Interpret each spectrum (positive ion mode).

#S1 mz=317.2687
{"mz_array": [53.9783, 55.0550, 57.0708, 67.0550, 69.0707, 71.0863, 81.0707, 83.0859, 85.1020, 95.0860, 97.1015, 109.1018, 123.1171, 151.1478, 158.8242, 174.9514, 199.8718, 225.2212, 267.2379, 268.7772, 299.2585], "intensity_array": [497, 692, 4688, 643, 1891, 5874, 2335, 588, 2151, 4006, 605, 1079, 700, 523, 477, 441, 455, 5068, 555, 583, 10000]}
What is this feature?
Low-mass fragments fit 109.1018 C8H13+, 97.1015 C7H13+, 95.0860 C7H11+, 83.0859 C6H11+. It comes off at 322 s.

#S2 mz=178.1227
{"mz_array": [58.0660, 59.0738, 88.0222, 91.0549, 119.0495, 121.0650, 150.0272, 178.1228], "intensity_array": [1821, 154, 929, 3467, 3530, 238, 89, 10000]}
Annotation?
Low-mass fragments fit 121.0650 C8H9O+, 91.0549 C7H7+. Often a marker: 91.0549 (benzyl or tropylium); isomers are possible. It comes off at 323 s.

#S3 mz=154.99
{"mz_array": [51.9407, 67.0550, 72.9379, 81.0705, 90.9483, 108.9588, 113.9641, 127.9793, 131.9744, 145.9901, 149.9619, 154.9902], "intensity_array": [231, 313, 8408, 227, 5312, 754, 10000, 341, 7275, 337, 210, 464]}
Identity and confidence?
Likely inorganic or metal-containing ion. (p = 0.80). It comes off at 316 s.

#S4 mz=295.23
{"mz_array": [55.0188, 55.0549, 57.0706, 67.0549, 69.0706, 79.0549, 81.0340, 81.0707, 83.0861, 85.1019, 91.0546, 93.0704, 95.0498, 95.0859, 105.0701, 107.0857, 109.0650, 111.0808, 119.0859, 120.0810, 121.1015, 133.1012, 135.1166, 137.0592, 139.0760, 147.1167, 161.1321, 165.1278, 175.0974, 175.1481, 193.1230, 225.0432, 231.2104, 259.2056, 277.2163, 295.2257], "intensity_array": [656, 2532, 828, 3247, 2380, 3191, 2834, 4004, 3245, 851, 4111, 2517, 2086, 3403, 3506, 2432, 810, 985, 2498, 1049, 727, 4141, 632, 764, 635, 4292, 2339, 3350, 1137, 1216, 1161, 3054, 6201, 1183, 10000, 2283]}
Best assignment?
Low-mass fragments fit 95.0859 C7H11+, 95.0498 C6H7O+, 93.0704 C7H9+, 91.0546 C7H7+, 85.1019 C6H13+, 83.0861 C6H11+, 81.0340 C5H5O+, 79.0549 C6H7+. Often a marker: 91.0546 (benzyl or tropylium); isomers are possible. It comes off at 295 s.

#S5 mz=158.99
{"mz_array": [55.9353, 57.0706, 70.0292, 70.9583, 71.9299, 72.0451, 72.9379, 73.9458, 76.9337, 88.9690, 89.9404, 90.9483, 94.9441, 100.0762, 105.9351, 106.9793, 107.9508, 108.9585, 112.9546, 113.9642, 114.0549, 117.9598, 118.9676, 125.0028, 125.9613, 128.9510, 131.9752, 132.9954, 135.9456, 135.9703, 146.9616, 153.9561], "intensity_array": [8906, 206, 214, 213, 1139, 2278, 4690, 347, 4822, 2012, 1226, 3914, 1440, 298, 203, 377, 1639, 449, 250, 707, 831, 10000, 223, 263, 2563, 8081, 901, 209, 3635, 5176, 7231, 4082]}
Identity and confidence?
Likely inorganic or metal-containing ion. (p = 0.80). It comes off at 314 s.

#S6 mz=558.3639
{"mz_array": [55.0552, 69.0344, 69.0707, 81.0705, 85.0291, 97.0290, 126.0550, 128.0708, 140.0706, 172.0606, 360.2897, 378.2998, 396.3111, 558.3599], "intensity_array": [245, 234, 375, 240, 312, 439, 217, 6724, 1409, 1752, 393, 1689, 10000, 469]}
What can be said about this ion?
Low-mass fragments fit 172.0606 C7H10NO4+, 140.0706 C7H10NO2+, 128.0708 C6H10NO2+. It comes off at 294 s.

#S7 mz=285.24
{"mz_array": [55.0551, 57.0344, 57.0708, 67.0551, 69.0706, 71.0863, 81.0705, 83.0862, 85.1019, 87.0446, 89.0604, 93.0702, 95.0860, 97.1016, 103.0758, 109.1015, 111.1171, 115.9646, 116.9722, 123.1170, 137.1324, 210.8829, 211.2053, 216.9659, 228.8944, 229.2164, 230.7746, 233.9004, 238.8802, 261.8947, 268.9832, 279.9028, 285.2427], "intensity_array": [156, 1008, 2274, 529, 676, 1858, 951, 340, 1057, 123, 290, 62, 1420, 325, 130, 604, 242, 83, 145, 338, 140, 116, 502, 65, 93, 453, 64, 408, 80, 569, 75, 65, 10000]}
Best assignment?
Low-mass fragments fit 83.0862 C6H11+, 81.0705 C6H9+. It comes off at 306 s.

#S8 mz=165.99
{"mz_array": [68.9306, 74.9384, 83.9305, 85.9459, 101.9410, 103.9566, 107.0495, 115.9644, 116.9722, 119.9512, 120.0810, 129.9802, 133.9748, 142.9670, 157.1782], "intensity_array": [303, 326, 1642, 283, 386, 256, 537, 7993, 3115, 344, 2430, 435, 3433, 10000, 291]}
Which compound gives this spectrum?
Likely inorganic or metal-containing ion. (p = 0.80). It comes off at 326 s.

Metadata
Species: Epicoccum nigrum
Mass spectrometer: Q Exactive Plus
Preparation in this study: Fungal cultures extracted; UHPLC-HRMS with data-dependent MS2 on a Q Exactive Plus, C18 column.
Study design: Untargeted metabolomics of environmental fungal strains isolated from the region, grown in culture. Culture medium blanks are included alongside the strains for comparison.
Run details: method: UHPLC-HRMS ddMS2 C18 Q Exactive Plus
Study: environmental fungi dataset 01
Tags: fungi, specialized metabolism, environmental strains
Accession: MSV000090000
